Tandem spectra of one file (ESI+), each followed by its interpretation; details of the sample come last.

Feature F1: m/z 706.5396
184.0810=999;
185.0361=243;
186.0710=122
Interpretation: Ion formula probably C38H77NO8P+. Elutes at 25.2 min.

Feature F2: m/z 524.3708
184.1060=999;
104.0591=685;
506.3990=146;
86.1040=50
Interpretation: Composition C26H55NO7P+; not identified further. This scan alone may not settle the call. Elutes at 25.3 min.

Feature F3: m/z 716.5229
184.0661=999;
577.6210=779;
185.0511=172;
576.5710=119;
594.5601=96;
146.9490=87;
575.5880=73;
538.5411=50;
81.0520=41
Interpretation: Ion formula probably C39H75NO8P+. This scan alone may not settle the call. Elutes at 25.3 min.

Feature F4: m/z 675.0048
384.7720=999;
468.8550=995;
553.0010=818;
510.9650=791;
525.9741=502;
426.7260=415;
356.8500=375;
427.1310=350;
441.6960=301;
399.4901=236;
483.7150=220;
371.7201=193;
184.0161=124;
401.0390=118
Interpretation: Likely inorganic or metal-containing ion. Estimated probability 0.65. Elutes at 25.3 min.

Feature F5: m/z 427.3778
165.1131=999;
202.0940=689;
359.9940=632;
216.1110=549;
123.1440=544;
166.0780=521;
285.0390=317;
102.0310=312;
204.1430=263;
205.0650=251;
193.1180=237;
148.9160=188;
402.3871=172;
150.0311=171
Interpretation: Composition C26H51O4+; not identified further. This scan alone may not settle the call. Some main peaks are unassigned, so the spectrum may be mixed. Elutes at 25.3 min.

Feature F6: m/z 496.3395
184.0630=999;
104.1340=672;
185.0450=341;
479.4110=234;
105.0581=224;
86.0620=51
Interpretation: Composition C24H51NO7P+; not identified further. This scan alone may not settle the call. Elutes at 25.3 min.

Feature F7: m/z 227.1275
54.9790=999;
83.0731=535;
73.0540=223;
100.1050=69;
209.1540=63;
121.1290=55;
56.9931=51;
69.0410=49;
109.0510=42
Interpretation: Ion formula probably C12H19O4+. This scan alone may not settle the call. Some main peaks are unassigned, so the spectrum may be mixed. Elutes at 25.3 min.

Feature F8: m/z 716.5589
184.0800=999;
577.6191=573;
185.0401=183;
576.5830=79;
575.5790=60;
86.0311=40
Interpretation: Ion formula probably C40H79NO7P+. Elutes at 25.3 min.

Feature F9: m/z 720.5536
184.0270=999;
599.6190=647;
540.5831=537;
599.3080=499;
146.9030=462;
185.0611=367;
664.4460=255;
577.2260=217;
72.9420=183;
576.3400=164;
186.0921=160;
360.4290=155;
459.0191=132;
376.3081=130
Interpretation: Tentatively 1-palmitoyl-2-oleoyl-glycero-3-phosphoethanol, CCCCCCCCC=CCCCCCCCC(=O)OC(COC(=O)CCCCCCCCCCCCCCC)COP(=O)(O)OCC or a related isomer (C39H75O8P, [M+NH4]+). Some main peaks are unassigned, so the spectrum may be mixed. Elutes at 25.3 min.

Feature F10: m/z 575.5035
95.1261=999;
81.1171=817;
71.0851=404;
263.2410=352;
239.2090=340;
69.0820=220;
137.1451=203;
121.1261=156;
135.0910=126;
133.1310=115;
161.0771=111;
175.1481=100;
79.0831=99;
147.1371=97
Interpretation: Composition C37H67O4+; not identified further. This scan alone may not settle the call. Elutes at 25.3 min.

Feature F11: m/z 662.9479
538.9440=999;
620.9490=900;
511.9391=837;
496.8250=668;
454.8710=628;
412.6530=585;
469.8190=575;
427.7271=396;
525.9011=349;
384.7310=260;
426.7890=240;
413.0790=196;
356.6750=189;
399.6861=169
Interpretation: Likely inorganic or metal-containing ion. Estimated probability 0.65. Elutes at 25.3 min.

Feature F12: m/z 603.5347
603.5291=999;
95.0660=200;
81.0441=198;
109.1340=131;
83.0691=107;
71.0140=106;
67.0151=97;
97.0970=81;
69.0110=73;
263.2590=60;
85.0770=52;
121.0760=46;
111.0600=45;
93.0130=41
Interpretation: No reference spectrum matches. No confident formula. Elutes at 25.3 min.

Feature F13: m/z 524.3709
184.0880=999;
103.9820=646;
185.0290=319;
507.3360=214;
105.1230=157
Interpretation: Composition C26H55NO7P+; not identified further. This scan alone may not settle the call. Elutes at 25.3 min.

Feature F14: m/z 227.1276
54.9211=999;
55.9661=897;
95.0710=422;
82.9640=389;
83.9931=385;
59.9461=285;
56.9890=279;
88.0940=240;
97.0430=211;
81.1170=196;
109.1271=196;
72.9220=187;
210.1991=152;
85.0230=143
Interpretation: Composition C12H19O4+; not identified further. This scan alone may not settle the call. Some main peaks are unassigned, so the spectrum may be mixed. Elutes at 25.3 min.

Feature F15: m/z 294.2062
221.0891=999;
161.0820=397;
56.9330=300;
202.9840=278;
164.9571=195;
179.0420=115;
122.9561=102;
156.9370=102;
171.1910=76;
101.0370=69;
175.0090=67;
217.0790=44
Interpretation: Ion formula probably C17H28NO3+. Some main peaks are unassigned, so the spectrum may be mixed. Elutes at 25.3 min.

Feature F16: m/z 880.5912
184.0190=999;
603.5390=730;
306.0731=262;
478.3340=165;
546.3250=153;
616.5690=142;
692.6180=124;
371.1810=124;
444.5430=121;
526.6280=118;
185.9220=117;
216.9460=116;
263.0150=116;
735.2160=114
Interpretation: Ion formula probably C45H87NO13P+. Elutes at 25.3 min.

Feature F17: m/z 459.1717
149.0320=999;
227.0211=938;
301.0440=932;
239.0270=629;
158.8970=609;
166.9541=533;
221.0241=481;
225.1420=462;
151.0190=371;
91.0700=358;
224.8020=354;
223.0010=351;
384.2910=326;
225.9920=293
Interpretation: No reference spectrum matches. No confident formula. Elutes at 25.3 min.

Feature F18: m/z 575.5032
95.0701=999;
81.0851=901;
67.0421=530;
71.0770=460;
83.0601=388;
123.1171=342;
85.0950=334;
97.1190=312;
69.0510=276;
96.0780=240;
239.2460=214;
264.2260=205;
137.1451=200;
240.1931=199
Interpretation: Composition C37H67O4+; not identified further. This scan alone may not settle the call. Some main peaks are unassigned, so the spectrum may be mixed. Elutes at 25.4 min.

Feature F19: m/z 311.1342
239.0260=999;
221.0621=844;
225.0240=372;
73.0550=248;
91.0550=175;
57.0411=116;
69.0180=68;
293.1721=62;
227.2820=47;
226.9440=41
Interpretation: Likely siloxane background ion. This scan alone may not settle the call. Estimated probability 0.93. Elutes at 25.4 min.

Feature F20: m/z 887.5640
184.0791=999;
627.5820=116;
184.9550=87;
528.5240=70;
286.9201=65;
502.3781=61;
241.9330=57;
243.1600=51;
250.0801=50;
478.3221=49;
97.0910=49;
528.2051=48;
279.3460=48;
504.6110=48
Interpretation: Ion formula probably C47H84O13P+. Another ion of the same compound would help confirm this. Some main peaks are unassigned, so the spectrum may be mixed. Elutes at 25.4 min.

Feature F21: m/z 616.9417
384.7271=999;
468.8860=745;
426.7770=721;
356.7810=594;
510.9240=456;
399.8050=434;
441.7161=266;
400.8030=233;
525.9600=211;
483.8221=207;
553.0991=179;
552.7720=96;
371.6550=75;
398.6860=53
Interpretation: Likely inorganic or metal-containing ion. Estimated probability 0.65. Elutes at 25.4 min.

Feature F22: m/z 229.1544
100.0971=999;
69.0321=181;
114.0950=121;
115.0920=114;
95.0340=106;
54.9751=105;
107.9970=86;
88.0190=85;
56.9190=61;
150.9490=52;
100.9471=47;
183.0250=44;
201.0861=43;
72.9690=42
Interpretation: Ion formula probably C11H21N2O3+. This scan alone may not settle the call. Elutes at 25.4 min.

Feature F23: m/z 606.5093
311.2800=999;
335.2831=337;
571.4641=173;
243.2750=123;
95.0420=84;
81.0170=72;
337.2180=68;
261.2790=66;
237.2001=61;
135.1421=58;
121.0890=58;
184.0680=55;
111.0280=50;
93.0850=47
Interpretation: Ion formula probably C37H68NO5+. Estimated probability 0.55. Elutes at 25.4 min.
Annotated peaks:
  111.0280 C2H7O5+
  81.0170 CH5O4+

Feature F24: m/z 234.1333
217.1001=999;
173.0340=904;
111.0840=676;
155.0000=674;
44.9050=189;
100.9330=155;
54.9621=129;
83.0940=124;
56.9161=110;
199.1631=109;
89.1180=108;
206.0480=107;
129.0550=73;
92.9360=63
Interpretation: Ion formula probably C10H20NO5+. This scan alone may not settle the call. Some main peaks are unassigned, so the spectrum may be mixed. Elutes at 25.4 min.

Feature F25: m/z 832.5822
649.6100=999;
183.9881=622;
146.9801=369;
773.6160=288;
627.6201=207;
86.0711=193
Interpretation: Ion formula probably C48H83NO8P+. This scan alone may not settle the call. Elutes at 25.4 min.

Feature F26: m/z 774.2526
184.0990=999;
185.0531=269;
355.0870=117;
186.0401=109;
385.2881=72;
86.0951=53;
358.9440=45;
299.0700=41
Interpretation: Likely siloxane background ion. This scan alone may not settle the call. Estimated probability 0.93. Elutes at 25.4 min.

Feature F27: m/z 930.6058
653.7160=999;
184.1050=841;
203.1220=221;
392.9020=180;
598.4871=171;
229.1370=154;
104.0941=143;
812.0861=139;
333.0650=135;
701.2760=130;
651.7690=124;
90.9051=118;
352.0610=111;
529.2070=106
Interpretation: Ion formula probably C49H89NO13P+. Another ion of the same compound would help confirm this. Some main peaks are unassigned, so the spectrum may be mixed. Elutes at 25.4 min.

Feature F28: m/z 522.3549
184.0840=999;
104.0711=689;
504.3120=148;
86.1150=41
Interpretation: Ion formula probably C26H53NO7P+. This scan alone may not settle the call. Some main peaks are unassigned, so the spectrum may be mixed. Elutes at 25.4 min.

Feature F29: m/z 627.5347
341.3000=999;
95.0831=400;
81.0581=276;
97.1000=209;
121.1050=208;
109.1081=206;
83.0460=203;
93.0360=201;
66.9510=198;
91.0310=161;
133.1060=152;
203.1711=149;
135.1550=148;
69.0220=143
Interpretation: Ion formula probably C41H71O4+. Some main peaks are unassigned, so the spectrum may be mixed. Elutes at 25.4 min.

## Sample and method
Organism: Homo sapiens
Acquired on: Orbitrap Eclipse
Preparation in this study: NIST SRM 1950 plasma lipid extract, capillary nanoLC, nanoelectrospray, Orbitrap Eclipse; data-dependent MS/MS acquired in Orbitrap or linear ion trap.
Study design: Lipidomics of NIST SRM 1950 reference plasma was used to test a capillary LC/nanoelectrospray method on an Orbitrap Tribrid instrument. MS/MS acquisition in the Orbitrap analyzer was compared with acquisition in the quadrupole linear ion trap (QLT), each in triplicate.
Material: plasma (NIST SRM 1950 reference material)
Method: MS/MS in quadrupole linear ion trap
Title: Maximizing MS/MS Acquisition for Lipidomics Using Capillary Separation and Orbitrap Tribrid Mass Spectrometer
Keywords: lipidomics, nanoLC, tribrid instrument
